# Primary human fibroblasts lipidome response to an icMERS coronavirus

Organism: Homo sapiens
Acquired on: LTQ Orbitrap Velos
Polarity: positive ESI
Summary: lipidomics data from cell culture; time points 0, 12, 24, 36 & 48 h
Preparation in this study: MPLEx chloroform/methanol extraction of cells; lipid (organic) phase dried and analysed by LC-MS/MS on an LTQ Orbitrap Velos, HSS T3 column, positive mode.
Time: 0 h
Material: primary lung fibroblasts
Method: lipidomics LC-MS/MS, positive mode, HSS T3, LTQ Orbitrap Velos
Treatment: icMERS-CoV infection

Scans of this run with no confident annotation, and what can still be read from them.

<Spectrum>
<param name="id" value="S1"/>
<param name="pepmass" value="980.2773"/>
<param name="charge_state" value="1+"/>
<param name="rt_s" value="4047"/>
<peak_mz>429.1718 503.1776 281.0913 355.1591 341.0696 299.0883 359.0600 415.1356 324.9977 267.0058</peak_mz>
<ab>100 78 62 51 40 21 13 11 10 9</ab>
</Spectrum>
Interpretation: Likely siloxane background ion. A better scan would help confirm this.

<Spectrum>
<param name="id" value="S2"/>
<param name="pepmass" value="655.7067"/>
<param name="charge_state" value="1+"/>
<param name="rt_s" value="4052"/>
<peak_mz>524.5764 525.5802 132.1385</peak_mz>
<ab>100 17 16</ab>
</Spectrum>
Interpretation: Likely inorganic or metal-containing ion.

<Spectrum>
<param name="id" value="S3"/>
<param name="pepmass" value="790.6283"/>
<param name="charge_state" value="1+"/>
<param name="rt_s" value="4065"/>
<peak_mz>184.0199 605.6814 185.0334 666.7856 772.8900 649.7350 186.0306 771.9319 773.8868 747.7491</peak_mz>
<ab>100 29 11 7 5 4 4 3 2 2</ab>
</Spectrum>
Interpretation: Best ion formula, uncertain: C44H89NO8P+. A better scan would help confirm this.

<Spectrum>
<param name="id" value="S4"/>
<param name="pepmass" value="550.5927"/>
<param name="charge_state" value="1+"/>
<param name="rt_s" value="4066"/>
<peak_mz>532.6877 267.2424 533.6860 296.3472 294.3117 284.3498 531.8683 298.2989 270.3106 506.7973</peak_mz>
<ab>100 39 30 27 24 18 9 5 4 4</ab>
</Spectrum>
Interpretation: Best ion formula, uncertain: C37H76NO+. A better scan would help confirm this.

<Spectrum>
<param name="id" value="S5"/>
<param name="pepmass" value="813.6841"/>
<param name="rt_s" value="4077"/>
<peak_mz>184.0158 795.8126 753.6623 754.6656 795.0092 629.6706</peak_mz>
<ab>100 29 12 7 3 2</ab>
<assignment>"C7H7NO3P+" "" "C45H90N2O4P+" "" "" ""</assignment>
</Spectrum>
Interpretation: A weak lead: SM 42:2;O2, C47H93N2O6P, [M+H]+. A better scan would help confirm this.

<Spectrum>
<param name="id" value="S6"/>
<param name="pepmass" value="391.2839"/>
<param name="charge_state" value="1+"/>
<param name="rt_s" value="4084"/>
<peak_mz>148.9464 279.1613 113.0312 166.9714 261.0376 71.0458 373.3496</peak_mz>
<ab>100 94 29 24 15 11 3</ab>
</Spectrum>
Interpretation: Best ion formula, uncertain: C24H39O4+. Much of the strong signal is not assigned to this ion.

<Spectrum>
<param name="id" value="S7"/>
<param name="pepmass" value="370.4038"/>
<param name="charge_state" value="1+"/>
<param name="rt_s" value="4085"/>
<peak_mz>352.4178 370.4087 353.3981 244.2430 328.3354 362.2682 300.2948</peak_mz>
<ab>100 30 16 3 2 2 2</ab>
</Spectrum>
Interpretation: Best ion formula, uncertain: C24H52NO+. A better scan would help confirm this. Much of the strong signal is not assigned to this ion.

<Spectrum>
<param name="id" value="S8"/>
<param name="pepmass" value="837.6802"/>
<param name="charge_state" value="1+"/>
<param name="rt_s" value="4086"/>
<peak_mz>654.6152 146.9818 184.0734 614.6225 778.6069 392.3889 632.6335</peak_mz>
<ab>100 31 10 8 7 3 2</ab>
<assignment>"C42H81NNaO2+" "C2H5NaO4P+" "" "" "C44H86NNaO6P+" "" ""</assignment>
</Spectrum>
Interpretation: Likely the lipid SM 42:1;O2 (C47H95N2O6P, [M+Na]+).
